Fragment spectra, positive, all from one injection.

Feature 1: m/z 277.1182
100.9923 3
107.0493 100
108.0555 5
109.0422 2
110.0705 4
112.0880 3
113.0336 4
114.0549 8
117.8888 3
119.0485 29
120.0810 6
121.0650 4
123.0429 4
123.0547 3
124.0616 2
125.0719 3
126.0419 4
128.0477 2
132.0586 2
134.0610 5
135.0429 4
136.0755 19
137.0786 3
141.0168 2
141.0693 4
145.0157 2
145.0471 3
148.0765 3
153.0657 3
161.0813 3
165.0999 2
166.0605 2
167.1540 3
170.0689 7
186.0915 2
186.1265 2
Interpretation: C14H17N2O4+; most likely C14H16N2O4 as [M+H]+. No structure assigned. Confidence 0.82. Elutes at 5.1 min.
Peaks:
  107.0493: C7H7O+
  113.0336: C4H5N2O2+
  114.0549: C5H8NO2+
  119.0485: C8H7O+
  120.0810: C8H10N+
  134.0610: C8H8NO+
  136.0755: C8H10NO+
Candidates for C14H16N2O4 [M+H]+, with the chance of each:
  21% cyclo(3-Hydroxy-Pro-Tyr), O=C1NC(Cc2ccc(O)cc2)C(=O)N2CC(O)CC12
  79% something else

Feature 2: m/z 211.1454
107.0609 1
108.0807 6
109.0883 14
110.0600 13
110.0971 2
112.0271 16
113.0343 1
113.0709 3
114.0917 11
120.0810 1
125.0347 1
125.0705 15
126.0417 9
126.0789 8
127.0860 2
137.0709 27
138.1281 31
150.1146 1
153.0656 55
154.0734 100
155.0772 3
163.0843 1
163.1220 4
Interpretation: Likely Cyclo(proline-leucine), CC(C)CC1NC(=O)C2CCCN2C1=O or a close isomer (C11H18N2O2, [M+H]+). Confidence 0.71. Elutes at 6.7 min.
Peaks:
  108.0807: C7H10N+
  110.0600: C6H8NO+
  112.0271: C4H4N2O2+•
  114.0917: C6H12NO+ (loss of C5H7NO)
  125.0705: C6H9N2O+ (loss of C5H10O)
  137.0709: C7H9N2O+ (loss of C4H10O)
  138.1281: C9H16N+ (loss of C2H3NO2)
  153.0656: C7H9N2O2+ (loss of C4H10)
  154.0734: C7H10N2O2+•
Candidates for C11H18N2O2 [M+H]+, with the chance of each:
  36% Cyclo(proline-leucine), CC(C)CC1NC(=O)C2CCCN2C1=O
  64% something else

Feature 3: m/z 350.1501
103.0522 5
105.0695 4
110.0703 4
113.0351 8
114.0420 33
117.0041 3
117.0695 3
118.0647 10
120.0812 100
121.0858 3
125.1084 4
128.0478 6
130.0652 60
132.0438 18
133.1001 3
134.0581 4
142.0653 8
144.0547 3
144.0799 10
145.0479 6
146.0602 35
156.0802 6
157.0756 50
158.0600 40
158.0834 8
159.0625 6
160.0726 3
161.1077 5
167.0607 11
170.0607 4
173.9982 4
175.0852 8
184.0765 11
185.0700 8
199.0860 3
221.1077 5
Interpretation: [M+H]+ of C20H19N3O3; a weak lead is O=C1NC(Cc2ccccc2)C(=O)N2C1CC1(O)c3ccccc3NC21 or something close to it. Confidence 0.51. Elutes at 8.7 min.
Peaks:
  113.0351: C4H5N2O2+
  118.0647: C8H8N+
  120.0812: C8H10N+
  130.0652: C9H8N+
  132.0438: C8H6NO+
  142.0653: C10H8N+
  144.0799: C10H10N+
  146.0602: C9H8NO+
  156.0802: C11H10N+
  157.0756: C10H9N2+
  158.0600: C10H8NO+
  161.1077: C10H13N2+
  167.0607: C11H7N2+
  184.0765: C12H10NO+
  185.0700: C11H9N2O+
  221.1077: C15H13N2+
Candidates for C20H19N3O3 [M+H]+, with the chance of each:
  41% O=C1NC(Cc2ccccc2)C(=O)N2C1CC1(O)c3ccccc3NC21
  59% something else

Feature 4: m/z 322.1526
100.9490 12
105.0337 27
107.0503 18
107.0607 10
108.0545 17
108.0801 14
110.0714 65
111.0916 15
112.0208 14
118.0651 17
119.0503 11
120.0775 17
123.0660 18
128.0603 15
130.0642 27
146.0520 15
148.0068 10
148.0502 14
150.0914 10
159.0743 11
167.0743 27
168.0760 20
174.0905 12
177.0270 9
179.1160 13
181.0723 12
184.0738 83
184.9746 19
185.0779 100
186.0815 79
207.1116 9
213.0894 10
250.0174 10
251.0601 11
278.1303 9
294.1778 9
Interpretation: Low-mass fragments fit 150.0914 C9H12NO+, 118.0651 C8H8N+, 111.0916 C6H11N2+, 110.0714 C5H8N3+, 107.0607 C6H7N2+. Often a marker: 110.0714 (histidine immonium); isomers are possible. Elutes at 9.0 min.

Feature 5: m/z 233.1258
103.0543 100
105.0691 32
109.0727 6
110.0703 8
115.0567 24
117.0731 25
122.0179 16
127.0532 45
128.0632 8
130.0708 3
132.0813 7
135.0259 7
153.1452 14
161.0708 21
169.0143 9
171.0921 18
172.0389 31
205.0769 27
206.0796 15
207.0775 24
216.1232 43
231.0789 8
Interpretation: No annotation. Elutes at 7.3 min.

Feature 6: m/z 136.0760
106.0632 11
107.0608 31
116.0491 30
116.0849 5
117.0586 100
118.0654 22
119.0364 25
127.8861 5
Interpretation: Ion formula probably C8H10NO+. A better scan would help confirm this. Elutes at 6.6 min.

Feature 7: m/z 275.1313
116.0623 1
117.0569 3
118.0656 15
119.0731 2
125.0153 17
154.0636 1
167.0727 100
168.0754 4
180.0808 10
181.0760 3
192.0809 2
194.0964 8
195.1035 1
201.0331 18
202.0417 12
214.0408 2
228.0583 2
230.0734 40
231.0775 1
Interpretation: [M+H]+ of C16H19ClN2, probably chlorpheniramine, CN(C)CCC(c1ccc(Cl)cc1)c1ccccn1. Confidence 0.88. Elutes at 8.7 min.
Peaks:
  118.0656: C8H8N+
  125.0153: C7H6Cl+ chlorobenzyl
  167.0727: C12H9N+•
  201.0331: C12H8ClN+•
  202.0417: C12H9ClN+ (*C(c1ccc(Cl)cc1)c1ccccn1)
  230.0734: C14H13ClN+ (loss of C2H7N)
Candidates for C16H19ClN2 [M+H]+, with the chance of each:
  88% chlorpheniramine, CN(C)CCC(c1ccc(Cl)cc1)c1ccccn1
  12% something else

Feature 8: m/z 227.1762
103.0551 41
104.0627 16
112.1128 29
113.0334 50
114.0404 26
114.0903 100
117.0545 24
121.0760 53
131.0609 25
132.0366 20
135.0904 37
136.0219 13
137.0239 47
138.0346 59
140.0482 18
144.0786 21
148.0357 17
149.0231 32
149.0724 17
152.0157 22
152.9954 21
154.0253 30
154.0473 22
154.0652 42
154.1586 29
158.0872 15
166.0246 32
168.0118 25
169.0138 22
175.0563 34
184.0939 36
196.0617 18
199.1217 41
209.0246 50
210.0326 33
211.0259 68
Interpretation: Possibly a dimer of the ion at 114.0903. Low-mass fragments fit 154.1586 C10H20N+. Elutes at 9.4 min.

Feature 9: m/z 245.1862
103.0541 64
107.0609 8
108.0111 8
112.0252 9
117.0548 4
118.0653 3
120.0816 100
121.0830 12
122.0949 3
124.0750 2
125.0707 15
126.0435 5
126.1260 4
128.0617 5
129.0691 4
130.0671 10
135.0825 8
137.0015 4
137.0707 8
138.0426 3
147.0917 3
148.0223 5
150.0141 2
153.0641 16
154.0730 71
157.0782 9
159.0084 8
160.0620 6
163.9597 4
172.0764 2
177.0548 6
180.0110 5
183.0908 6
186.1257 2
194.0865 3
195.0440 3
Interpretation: Ion formula probably C12H25N2O3+. Confidence 0.84. Elutes at 6.9 min.
Peaks:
  103.0541: C8H7+
  107.0609: C6H7N2+
  120.0816: C8H10N+
  125.0707: C6H9N2O+
  129.0691: C10H9+

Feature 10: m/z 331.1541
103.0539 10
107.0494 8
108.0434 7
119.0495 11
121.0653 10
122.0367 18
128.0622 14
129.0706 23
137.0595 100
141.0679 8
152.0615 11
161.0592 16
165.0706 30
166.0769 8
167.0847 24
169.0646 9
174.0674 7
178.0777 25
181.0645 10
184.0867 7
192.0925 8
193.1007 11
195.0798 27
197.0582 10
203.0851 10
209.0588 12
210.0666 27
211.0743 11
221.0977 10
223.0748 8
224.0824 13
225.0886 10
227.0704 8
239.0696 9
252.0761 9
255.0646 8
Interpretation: C19H23O5+; most likely C19H22O5 as [M+H]+. No structure assigned. Confidence 0.76. Elutes at 9.1 min.
Peaks:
  103.0539: C8H7+
  107.0494: C7H7O+
  119.0495: C8H7O+
  121.0653: C8H9O+
  122.0367: C7H6O2+•
  128.0622: C10H8+•
  129.0706: C10H9+
  137.0595: C8H9O2+
  152.0615: C12H8+•
  161.0592: C10H9O2+
  165.0706: C13H9+
  167.0847: C13H11+
  169.0646: C12H9O+
  178.0777: C14H10+•
  181.0645: C13H9O+
  193.1007: C15H13+
  195.0798: C14H11O+
  203.0851: C16H11+
  224.0824: C15H12O2+•
  227.0704: C14H11O3+

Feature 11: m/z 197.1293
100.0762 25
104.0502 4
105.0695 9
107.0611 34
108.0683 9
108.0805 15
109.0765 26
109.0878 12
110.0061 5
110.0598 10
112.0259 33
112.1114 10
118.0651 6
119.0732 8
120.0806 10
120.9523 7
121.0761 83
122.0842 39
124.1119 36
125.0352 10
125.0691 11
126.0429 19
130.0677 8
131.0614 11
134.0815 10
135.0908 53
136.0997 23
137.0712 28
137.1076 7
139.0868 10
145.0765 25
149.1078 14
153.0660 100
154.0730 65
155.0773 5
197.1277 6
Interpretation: Low-mass fragments fit 153.0660 C7H9N2O2+, 149.1078 C9H13N2+, 139.0868 C7H11N2O+, 137.1076 C8H13N2+, 137.0712 C7H9N2O+, 124.1119 C8H14N+, 121.0761 C7H9N2+, 120.0806 C8H10N+, 110.0598 C6H8NO+, 109.0765 C6H9N2+, 108.0805 C7H10N+, 105.0695 C8H9+, 100.0762 C5H10NO+. Elutes at 6.1 min.

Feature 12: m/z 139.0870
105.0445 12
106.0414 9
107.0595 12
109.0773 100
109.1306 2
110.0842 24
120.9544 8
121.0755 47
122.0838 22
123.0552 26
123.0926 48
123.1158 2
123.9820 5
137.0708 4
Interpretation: Ion formula probably C7H11N2O+. Elutes at 4.9 min.

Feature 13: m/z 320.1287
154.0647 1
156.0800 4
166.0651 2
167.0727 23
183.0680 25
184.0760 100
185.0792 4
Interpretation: Candidate ion formulas, none certain: C20H18NO3+ (score 0.85, explains 85%); C17H19FNO4+ (score 0.15, explains 85%). Elutes at 9.1 min.

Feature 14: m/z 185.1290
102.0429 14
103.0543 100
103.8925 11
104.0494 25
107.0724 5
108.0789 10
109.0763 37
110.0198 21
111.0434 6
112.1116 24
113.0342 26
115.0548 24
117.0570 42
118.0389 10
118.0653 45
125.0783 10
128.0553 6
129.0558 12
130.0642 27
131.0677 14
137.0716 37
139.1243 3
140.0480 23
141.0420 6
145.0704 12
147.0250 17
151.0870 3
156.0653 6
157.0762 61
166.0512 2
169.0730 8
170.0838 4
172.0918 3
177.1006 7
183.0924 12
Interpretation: Ion formula probably C9H17N2O2+. Confidence 0.66. Elutes at 6.6 min.
Peaks:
  103.0543: C8H7+ (loss of CH10N2O2)
  104.0494: C7H6N+ (loss of C2H11NO2)
  109.0763: C6H9N2+ (loss of C3H8O2)
  111.0434: C6H7O2+ (loss of C3H10N2)
  112.1116: C7H14N+ (loss of C2H3NO2)
  113.0342: C4H5N2O2+ (loss of C5H12)
  117.0570: C8H7N+•
  118.0653: C8H8N+ (loss of CH9NO2)
  137.0716: C7H9N2O+ (loss of C2H8O)

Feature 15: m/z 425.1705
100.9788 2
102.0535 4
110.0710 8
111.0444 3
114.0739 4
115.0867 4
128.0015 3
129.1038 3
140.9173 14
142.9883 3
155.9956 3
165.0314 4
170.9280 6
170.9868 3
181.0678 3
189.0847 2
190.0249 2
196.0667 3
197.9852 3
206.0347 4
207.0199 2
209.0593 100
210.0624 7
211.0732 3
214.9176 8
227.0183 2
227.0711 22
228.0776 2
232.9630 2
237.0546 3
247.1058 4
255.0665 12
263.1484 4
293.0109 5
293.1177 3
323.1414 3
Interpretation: Ion formula probably C23H25N2O6+. Confidence 0.56. Elutes at 5.0 min.
Peaks:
  115.0867: C5H11N2O+
  209.0593: C14H9O2+
  227.0711: C14H11O3+
Candidates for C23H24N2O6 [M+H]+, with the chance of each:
  10% CCOC(=O)N1CCN(C(=O)COC(=O)c2ccccc2C(=O)c2ccccc2)CC1
  5% CCOC(=O)N1CCN(C(=O)COC(=O)c2ccc(C(=O)c3ccccc3)cc2)CC1
  4% CCOC(=O)N1CCN(C(=O)COC(=O)c2oc3c(ccc4ccccc43)c2C)CC1
  81% something else

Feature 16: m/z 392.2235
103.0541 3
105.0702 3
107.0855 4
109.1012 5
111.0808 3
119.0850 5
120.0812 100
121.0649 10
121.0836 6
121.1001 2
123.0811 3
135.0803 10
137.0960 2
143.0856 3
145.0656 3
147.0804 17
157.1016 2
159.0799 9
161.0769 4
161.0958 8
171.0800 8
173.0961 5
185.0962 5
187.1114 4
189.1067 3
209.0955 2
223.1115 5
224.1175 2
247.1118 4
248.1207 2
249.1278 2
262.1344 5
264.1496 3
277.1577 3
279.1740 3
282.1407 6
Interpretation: Low-mass fragments fit 135.0803 C9H11O+, 121.0649 C8H9O+, 120.0812 C8H10N+. Often a marker: 120.0812 (phenylalanine immonium); isomers are possible. Candidate ion formulas, none certain: C25H30NO3+ (score 0.16, explains 83%). Elutes at 9.0 min.

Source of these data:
Organism listed for the study: Environmental
MS platform: Agilent 6545 LC/Q-TOF
Medium: GAM medium
Treatment: Betamethasone
Project: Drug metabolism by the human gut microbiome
Keywords: Human microbiome, drug metabolism
Repository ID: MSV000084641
